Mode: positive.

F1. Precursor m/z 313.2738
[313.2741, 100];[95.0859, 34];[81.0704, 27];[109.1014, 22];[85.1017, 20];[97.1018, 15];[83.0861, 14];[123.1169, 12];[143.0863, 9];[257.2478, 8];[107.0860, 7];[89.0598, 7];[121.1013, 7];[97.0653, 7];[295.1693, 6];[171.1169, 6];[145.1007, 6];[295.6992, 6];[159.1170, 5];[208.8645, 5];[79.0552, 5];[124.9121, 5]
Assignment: Likely the lipid MG 16:0 (C19H38O4, [M+H-H2O]+). Estimated probability 0.72. tR 0.0 min.
Assigned peaks: 79.0552 C6H7+ | 81.0704 C6H9+ | 83.0861 C6H11+ | 85.1017 C6H13+ | 95.0859 C7H11+ | 97.0653 C6H9O+ | 97.1018 C7H13+ | 107.0860 C8H11+ | 109.1014 C8H13+ | 121.1013 C9H13+ | 123.1169 C9H15+ | 145.1007 C11H13+ | 159.1170 C12H15+ | 257.2478 C16H33O2+ | 313.2741 C19H37O3+ precursor

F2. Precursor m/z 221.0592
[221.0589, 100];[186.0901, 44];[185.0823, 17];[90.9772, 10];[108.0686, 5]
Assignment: Ion C10H10ClN4+, likely [M+H]+ of C10H9ClN4; structure open. Estimated probability 0.87. tR 2.6 min.
Assigned peaks: 108.0686 C6H8N2+• | 185.0823 C10H9N4+ | 186.0901 C10H10N4+• | 221.0589 C10H10ClN4+ precursor
Structure candidates for C10H9ClN4 [M+H]+, most likely first: 4-N-(6-chloropyridazin-3-yl)benzene-1,4-diamine, Nc1ccc(Nc2ccc(Cl)nn2)cc1: 0.07 | Nc1ccc(Nc2nccc(Cl)n2)cc1 (in silico): 0.06 | 4-N-(5-chloropyrimidin-2-yl)benzene-1,4-diamine, Nc1ccc(Nc2ncc(Cl)cn2)cc1: 0.06 | something else: 0.81

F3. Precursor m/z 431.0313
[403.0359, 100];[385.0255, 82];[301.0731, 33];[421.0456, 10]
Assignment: Losses from the precursor: CO to 403.0359, CH2O2 to 385.0255. No confident formula. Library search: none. tR 3.3 min.

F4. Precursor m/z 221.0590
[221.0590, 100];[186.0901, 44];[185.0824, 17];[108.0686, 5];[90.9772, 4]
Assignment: Ion C10H10ClN4+, likely [M+H]+ of C10H9ClN4; structure open. Estimated probability 0.76. tR 3.7 min.
Assigned peaks: 108.0686 C6H8N2+• | 185.0824 C10H9N4+ | 186.0901 C10H10N4+• | 221.0590 C10H10ClN4+ precursor
Structure candidates for C10H9ClN4 [M+H]+, most likely first: 4-N-(6-chloropyridazin-3-yl)benzene-1,4-diamine, Nc1ccc(Nc2ccc(Cl)nn2)cc1: 0.22 | Nc1ccc(Nc2nccc(Cl)n2)cc1 (in silico): 0.03 | something else: 0.75

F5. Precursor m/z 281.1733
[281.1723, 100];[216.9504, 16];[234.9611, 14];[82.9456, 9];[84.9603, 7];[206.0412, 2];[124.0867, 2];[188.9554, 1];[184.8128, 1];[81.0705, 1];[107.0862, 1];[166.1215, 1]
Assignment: By mass alone: 124.0867 C6H10N3+, 81.0705 C6H9+. No confident formula. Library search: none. tR 4.3 min.

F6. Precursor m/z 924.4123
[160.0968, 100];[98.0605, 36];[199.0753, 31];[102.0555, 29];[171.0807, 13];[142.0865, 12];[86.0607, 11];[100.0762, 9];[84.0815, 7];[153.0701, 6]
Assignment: By mass alone: 142.0865 C7H12NO2+, 102.0555 C4H8NO2+, 100.0762 C5H10NO+, 98.0605 C5H8NO+, 86.0607 C4H8NO+, 84.0815 C5H10N+. No confident formula. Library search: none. tR 4.4 min.

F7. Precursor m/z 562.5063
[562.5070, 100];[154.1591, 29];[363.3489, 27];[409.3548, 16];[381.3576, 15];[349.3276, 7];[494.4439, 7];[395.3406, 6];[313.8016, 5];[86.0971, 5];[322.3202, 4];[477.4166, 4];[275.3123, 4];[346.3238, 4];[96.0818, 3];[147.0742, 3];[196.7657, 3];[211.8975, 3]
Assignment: Losses from the precursor: C5H8 to 494.4439. By mass alone: 154.1591 C10H20N+, 86.0971 C5H12N+. Possible markers: 86.0971 (leucine or isoleucine immonium). No confident formula. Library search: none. tR 4.8 min.

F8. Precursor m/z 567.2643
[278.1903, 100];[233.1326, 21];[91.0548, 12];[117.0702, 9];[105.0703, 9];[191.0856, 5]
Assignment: By mass alone: 117.0702 C9H9+, 105.0703 C8H9+, 91.0548 C7H7+. Ranked ion formulas (unconfirmed): C38H35N2O3+ 0.14. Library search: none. tR 4.9 min.

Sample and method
MS platform: Q Exactive
Preparation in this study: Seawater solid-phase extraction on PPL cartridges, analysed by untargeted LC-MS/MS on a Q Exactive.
Run type: pooled QC
Title: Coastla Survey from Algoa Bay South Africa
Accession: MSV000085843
